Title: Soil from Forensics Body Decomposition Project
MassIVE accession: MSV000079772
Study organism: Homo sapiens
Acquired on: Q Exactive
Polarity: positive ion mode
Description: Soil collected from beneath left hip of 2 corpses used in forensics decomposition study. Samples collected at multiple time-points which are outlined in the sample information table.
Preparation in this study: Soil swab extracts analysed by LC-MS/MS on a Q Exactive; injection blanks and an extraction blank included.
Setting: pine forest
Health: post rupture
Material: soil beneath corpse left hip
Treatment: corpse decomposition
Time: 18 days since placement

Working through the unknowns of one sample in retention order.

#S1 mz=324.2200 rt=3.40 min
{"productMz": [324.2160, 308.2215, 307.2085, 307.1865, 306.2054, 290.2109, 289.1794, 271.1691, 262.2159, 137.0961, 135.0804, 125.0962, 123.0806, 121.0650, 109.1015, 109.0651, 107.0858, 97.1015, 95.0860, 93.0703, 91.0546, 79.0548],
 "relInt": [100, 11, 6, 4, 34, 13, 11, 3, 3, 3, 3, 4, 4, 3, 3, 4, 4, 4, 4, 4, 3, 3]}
Small ions: 123.0806 C8H11O+, 121.0650 C8H9O+, 109.1015 C8H13+, 109.0651 C7H9O+, 107.0858 C8H11+, 97.1015 C7H13+, 95.0860 C7H11+, 93.0703 C7H9+, 91.0546 C7H7+, 79.0548 C6H7+. No confident formula. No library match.

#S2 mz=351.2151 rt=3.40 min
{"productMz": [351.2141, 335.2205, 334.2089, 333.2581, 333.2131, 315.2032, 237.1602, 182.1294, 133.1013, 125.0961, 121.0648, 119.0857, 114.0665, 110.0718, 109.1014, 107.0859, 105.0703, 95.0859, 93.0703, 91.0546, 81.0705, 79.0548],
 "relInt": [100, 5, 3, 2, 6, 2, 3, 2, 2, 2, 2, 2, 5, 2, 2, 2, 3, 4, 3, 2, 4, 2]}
Small ions: 121.0648 C8H9O+, 119.0857 C9H11+, 114.0665 C4H8N3O+, 110.0718 C5H8N3+, 109.1014 C8H13+, 107.0859 C8H11+, 105.0703 C8H9+, 95.0859 C7H11+, 93.0703 C7H9+, 91.0546 C7H7+, 81.0705 C6H9+, 79.0548 C6H7+. Possible markers: 110.0718 (histidine immonium), 91.0546 (benzyl or tropylium). No confident formula. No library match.

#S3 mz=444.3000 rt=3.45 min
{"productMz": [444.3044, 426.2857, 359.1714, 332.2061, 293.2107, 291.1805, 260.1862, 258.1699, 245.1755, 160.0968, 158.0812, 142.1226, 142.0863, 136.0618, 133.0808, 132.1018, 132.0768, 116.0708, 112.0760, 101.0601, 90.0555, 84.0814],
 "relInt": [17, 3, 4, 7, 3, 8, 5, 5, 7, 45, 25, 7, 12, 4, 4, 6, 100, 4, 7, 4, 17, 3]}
Small ions: 158.0812 C7H12NO3+, 142.0863 C7H12NO2+, 112.0760 C6H10NO+, 90.0555 C3H8NO2+. No confident formula. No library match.

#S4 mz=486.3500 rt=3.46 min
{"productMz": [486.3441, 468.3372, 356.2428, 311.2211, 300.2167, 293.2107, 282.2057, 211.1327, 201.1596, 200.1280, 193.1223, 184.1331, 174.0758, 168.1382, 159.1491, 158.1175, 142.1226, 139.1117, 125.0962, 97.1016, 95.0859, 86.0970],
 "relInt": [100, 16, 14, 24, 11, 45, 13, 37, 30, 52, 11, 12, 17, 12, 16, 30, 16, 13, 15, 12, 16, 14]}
Small ions: 142.1226 C8H16NO+, 139.1117 C9H15O+, 97.1016 C7H13+, 95.0859 C7H11+, 86.0970 C5H12N+. Possible markers: 86.0970 (leucine or isoleucine immonium). No confident formula. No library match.

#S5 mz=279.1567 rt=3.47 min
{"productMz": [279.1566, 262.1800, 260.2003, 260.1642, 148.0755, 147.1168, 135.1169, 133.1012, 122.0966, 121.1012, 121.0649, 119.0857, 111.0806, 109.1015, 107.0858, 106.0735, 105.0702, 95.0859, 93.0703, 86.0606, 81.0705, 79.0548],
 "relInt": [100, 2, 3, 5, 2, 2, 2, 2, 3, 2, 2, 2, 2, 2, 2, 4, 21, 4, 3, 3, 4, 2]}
Small ions: 122.0966 C8H12N+, 111.0806 C7H11O+, 109.1015 C8H13+, 107.0858 C8H11+, 95.0859 C7H11+, 93.0703 C7H9+, 86.0606 C4H8NO+, 81.0705 C6H9+, 79.0548 C6H7+. No confident formula. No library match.

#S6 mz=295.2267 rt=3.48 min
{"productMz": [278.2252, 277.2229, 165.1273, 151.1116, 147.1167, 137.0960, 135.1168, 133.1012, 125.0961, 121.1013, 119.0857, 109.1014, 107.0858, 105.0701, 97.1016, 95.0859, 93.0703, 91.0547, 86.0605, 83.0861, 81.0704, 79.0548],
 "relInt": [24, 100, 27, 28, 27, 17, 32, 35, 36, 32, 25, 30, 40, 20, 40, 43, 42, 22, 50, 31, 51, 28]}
The ion is C18H31O3+.
Peak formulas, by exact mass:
165.1273: C11H17O+
151.1116: C10H15O+
147.1167: C11H15+
137.0960: C9H13O+
119.0857: C9H11+
109.1014: C8H13+
107.0858: C8H11+
105.0701: C8H9+
97.1016: C7H13+
95.0859: C7H11+
93.0703: C7H9+
91.0547: C7H7+
83.0861: C6H11+
81.0704: C6H9+
79.0548: C6H7+

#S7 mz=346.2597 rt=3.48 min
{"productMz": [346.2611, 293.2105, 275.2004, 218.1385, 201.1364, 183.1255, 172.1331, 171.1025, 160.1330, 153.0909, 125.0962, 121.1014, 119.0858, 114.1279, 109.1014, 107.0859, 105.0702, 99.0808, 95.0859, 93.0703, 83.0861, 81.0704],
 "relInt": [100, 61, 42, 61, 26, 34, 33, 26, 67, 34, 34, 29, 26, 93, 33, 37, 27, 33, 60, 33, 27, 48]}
Tentative composition C18H36NO5+.
Peak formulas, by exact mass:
346.2611: precursor
293.2105: C18H29O3+
275.2004: C18H27O2+
218.1385: C10H20NO4+
172.1331: C9H18NO2+
171.1025: C9H15O3+
160.1330: C8H18NO2+
153.0909: C9H13O2+
119.0858: C9H11+
114.1279: C7H16N+
109.1014: C8H13+
107.0859: C8H11+
105.0702: C8H9+
99.0808: C6H11O+
95.0859: C7H11+
93.0703: C7H9+
83.0861: C6H11+
81.0704: C6H9+

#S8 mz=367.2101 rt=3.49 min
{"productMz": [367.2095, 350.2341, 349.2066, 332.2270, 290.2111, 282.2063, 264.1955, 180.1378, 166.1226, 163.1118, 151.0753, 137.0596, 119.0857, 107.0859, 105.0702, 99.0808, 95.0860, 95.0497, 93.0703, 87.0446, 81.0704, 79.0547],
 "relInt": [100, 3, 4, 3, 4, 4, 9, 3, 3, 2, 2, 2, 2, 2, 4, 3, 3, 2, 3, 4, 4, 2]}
Small ions: 163.1118 C11H15O+, 119.0857 C9H11+, 107.0859 C8H11+, 105.0702 C8H9+, 99.0808 C6H11O+, 95.0860 C7H11+, 95.0497 C6H7O+, 93.0703 C7H9+, 87.0446 C4H7O2+, 81.0704 C6H9+, 79.0547 C6H7+. No confident formula. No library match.

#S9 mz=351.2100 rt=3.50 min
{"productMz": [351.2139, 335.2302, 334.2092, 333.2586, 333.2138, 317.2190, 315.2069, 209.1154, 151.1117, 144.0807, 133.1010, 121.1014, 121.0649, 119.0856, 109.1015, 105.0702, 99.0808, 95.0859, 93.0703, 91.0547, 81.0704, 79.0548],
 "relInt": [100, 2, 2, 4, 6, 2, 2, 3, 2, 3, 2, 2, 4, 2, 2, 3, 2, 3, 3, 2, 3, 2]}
Small ions: 144.0807 C10H10N+, 121.0649 C8H9O+, 119.0856 C9H11+, 109.1015 C8H13+, 105.0702 C8H9+, 99.0808 C6H11O+, 95.0859 C7H11+, 93.0703 C7H9+, 91.0547 C7H7+, 81.0704 C6H9+, 79.0548 C6H7+. Possible markers: 91.0547 (benzyl or tropylium). No confident formula. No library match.

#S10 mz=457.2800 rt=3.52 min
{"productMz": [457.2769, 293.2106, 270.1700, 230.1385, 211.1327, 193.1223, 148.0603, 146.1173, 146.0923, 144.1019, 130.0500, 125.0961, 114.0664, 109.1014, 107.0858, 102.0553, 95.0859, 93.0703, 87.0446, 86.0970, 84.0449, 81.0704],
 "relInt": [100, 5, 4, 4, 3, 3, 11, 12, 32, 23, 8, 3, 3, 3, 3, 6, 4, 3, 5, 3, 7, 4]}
Small ions: 146.0923 C5H12N3O2+, 144.1019 C7H14NO2+, 130.0500 C5H8NO3+, 114.0664 C4H8N3O+, 109.1014 C8H13+, 107.0858 C8H11+, 102.0553 C4H8NO2+, 95.0859 C7H11+, 93.0703 C7H9+, 87.0446 C4H7O2+, 86.0970 C5H12N+, 84.0449 C4H6NO+, 81.0704 C6H9+. Possible markers: 84.0449 (glutamate or glutamine fragment). No confident formula. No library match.

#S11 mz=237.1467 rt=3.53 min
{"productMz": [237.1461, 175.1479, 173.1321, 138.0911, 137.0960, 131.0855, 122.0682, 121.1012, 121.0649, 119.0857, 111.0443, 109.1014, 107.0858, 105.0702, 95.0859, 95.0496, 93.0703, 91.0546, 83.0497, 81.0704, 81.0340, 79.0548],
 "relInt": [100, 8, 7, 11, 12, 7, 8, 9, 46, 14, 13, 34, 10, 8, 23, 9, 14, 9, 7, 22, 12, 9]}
Tentative composition C12H22NaO3+. The call may need more than this one scan.
Peak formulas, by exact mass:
237.1461: precursor
137.0960: C9H13O+
131.0855: C10H11+
121.0649: C8H9O+
119.0857: C9H11+
111.0443: C6H7O2+
109.1014: C8H13+
107.0858: C8H11+
105.0702: C8H9+
95.0859: C7H11+
95.0496: C6H7O+
93.0703: C7H9+
91.0546: C7H7+
83.0497: C5H7O+
81.0704: C6H9+
81.0340: C5H5O+
79.0548: C6H7+

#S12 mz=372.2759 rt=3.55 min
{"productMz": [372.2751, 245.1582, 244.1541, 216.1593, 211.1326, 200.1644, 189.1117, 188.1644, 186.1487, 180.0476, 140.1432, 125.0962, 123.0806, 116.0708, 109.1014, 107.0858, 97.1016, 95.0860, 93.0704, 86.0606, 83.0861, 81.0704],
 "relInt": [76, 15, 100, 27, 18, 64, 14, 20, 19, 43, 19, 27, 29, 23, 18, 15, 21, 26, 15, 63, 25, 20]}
Tentative composition C20H38NO5+.
Peak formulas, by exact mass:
372.2751: precursor
244.1541: C12H22NO4+
216.1593: C11H22NO3+
211.1326: C12H19O3+
200.1644: C11H22NO2+
189.1117: C9H17O4+
188.1644: C10H22NO2+
186.1487: C10H20NO2+
140.1432: C9H18N+
123.0806: C8H11O+
116.0708: C5H10NO2+
109.1014: C8H13+
107.0858: C8H11+
97.1016: C7H13+
95.0860: C7H11+
93.0704: C7H9+
86.0606: C4H8NO+
83.0861: C6H11+
81.0704: C6H9+

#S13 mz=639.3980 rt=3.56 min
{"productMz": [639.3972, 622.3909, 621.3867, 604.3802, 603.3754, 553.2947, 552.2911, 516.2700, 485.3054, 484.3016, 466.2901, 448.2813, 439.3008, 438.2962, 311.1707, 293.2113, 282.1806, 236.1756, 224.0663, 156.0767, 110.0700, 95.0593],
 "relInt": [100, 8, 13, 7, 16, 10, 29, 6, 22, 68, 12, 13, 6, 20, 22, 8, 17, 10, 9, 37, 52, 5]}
Small ions: 156.0767 C6H10N3O2+. No confident formula. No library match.

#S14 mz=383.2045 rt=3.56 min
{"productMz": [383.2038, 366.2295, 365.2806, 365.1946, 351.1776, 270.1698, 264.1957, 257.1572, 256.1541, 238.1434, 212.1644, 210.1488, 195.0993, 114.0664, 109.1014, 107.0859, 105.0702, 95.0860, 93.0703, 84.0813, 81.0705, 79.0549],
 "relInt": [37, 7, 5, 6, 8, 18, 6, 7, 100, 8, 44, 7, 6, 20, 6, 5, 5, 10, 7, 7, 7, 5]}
Small ions: 114.0664 C4H8N3O+, 109.1014 C8H13+, 107.0859 C8H11+, 95.0860 C7H11+, 93.0703 C7H9+, 84.0813 C5H10N+, 81.0705 C6H9+. Ranked ion formulas (unconfirmed): C16H27N6O5+ (93% of fragment height). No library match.

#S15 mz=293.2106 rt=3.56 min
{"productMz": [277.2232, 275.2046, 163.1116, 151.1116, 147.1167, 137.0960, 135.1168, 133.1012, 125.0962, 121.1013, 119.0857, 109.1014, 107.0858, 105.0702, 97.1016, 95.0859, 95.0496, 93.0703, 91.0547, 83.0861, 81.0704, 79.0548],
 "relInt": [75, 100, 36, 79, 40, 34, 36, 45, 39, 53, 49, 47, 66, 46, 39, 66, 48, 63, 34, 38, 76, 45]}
Small ions: 147.1167 C11H15+, 137.0960 C9H13O+, 119.0857 C9H11+, 109.1014 C8H13+, 107.0858 C8H11+, 105.0702 C8H9+, 97.1016 C7H13+, 95.0859 C7H11+, 95.0496 C6H7O+, 93.0703 C7H9+, 91.0547 C7H7+, 83.0861 C6H11+, 81.0704 C6H9+, 79.0548 C6H7+. Possible markers: 91.0547 (benzyl or tropylium). No confident formula. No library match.

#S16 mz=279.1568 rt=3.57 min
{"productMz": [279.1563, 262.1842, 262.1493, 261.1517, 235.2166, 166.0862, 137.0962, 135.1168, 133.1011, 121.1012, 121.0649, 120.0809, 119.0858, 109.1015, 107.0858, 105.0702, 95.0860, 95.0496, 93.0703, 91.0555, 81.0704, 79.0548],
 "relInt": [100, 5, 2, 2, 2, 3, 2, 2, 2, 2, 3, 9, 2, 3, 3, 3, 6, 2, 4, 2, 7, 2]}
Small ions: 137.0962 C9H13O+, 120.0809 C8H10N+, 109.1015 C8H13+, 107.0858 C8H11+, 95.0860 C7H11+, 95.0496 C6H7O+, 93.0703 C7H9+, 81.0704 C6H9+, 79.0548 C6H7+. Possible markers: 120.0809 (phenylalanine immonium). No confident formula. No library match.

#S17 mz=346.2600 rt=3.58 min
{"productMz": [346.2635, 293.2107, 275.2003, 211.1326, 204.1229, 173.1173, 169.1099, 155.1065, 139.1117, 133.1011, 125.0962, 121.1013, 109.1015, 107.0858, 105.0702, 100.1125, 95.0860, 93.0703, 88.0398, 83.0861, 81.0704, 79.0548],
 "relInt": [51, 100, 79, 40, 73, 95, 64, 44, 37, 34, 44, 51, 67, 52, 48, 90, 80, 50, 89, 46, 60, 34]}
Small ions: 173.1173 C9H17O3+, 109.1015 C8H13+, 107.0858 C8H11+, 105.0702 C8H9+, 100.1125 C6H14N+, 95.0860 C7H11+, 93.0703 C7H9+, 88.0398 C3H6NO2+, 83.0861 C6H11+, 81.0704 C6H9+, 79.0548 C6H7+. Ranked ion formulas (unconfirmed): C18H36NO5+ (96% of fragment height). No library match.

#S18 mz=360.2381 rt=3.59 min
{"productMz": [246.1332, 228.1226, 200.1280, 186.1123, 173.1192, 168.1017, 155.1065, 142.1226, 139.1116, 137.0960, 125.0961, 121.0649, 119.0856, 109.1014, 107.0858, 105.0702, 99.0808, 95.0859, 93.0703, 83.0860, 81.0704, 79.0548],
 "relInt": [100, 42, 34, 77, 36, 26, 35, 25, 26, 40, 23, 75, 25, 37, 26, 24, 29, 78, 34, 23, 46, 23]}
Tentative composition C18H34NO6+.
Peak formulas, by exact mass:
246.1332: C11H20NO5+
228.1226: C11H18NO4+
200.1280: C10H18NO3+
186.1123: C9H16NO3+
173.1192: C12H15N+•
168.1017: C9H14NO2+
155.1065: C9H15O2+
139.1116: C9H15O+
137.0960: C9H13O+
121.0649: C8H9O+
119.0856: C9H11+
109.1014: C8H13+
107.0858: C8H11+
105.0702: C8H9+
99.0808: C6H11O+
95.0859: C7H11+
93.0703: C7H9+
83.0860: C6H11+
81.0704: C6H9+
79.0548: C6H7+

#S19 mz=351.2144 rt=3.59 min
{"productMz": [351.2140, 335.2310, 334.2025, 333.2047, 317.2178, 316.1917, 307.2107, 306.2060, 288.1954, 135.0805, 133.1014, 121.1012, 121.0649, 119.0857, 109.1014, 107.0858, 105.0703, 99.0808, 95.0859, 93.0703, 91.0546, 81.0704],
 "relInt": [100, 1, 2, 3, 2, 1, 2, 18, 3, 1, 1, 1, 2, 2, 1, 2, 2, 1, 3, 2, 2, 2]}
The ion is C18H32NaO5+. Another ion of the same compound would help confirm this.

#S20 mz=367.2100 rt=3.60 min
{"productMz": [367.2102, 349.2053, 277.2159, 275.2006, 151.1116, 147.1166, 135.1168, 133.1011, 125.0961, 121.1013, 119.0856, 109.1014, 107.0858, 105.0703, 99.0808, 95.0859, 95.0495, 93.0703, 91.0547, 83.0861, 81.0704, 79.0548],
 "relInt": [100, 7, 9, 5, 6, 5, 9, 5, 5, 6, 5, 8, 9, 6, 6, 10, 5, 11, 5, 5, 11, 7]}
Tentative composition C20H31O6+. This scan alone may not settle the call.
Peak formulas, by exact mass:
367.2102: precursor
277.2159: C18H29O2+
275.2006: C18H27O2+
151.1116: C10H15O+
147.1166: C11H15+
119.0856: C9H11+
109.1014: C8H13+
107.0858: C8H11+
105.0703: C8H9+
99.0808: C6H11O+
95.0859: C7H11+
95.0495: C6H7O+
93.0703: C7H9+
91.0547: C7H7+
83.0861: C6H11+
81.0704: C6H9+
79.0548: C6H7+

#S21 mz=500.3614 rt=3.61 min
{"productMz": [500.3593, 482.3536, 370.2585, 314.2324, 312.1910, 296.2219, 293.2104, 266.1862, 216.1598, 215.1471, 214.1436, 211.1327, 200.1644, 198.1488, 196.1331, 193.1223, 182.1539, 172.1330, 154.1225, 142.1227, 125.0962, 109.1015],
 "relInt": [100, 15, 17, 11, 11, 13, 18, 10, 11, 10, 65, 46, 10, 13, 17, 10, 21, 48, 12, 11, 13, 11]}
Small ions: 142.1227 C8H16NO+, 109.1015 C8H13+. No confident formula. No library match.

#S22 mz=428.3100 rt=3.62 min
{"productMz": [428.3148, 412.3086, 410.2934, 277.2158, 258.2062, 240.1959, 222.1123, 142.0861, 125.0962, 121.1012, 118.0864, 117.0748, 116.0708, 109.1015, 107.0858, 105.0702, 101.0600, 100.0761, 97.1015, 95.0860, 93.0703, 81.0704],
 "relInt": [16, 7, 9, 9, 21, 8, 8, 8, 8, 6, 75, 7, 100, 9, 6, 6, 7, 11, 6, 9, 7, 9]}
Small ions: 118.0864 C5H12NO2+, 116.0708 C5H10NO2+, 109.1015 C8H13+, 107.0858 C8H11+, 105.0702 C8H9+, 101.0600 C5H9O2+, 100.0761 C5H10NO+, 97.1015 C7H13+, 95.0860 C7H11+, 93.0703 C7H9+, 81.0704 C6H9+. No confident formula. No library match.
